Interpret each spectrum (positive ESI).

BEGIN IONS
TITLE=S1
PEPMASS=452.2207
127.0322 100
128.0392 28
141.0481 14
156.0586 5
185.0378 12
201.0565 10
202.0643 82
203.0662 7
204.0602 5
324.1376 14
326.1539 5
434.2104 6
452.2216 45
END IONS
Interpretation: Ranked ion formulas (unconfirmed): C22H34N3O5S+ (score 0.20, explains 100%). Retention time: 302 s.

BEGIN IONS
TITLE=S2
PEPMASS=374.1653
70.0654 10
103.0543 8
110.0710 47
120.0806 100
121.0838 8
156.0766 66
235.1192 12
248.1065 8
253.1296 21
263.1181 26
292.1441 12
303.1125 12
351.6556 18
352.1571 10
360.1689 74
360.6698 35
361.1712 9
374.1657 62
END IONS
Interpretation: Low-mass fragments fit 120.0806 C8H10N+, 103.0543 C8H7+, 70.0654 C4H8N+. Possible markers: 120.0806 (phenylalanine immonium). Retention time: 317 s.

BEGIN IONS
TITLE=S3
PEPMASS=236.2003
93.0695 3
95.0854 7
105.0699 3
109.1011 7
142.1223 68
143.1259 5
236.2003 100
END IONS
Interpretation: Likely formula C15H25NO ([M+H]+, ion C15H26NO+). Retention time: 293 s.
Peak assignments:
- 236.2003: C15H26NO+ (precursor)
- 142.1223: C8H16NO+ (C7H10 lost)
- 109.1011: C8H13+
- 105.0699: C8H9+
- 95.0854: C7H11+
- 93.0695: C7H9+

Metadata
Species: Dictyonella (sponge)
Preparation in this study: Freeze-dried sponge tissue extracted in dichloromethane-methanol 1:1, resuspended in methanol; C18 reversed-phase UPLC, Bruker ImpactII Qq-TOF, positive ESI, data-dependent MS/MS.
This injection: extract: dichloromethane-methanol (1:1); method: C18 reversed phase, positive ESI, Bruker ImpactII Qq-TOF; setting: Solomon Islands; material: frozen sponge tissue
Dataset: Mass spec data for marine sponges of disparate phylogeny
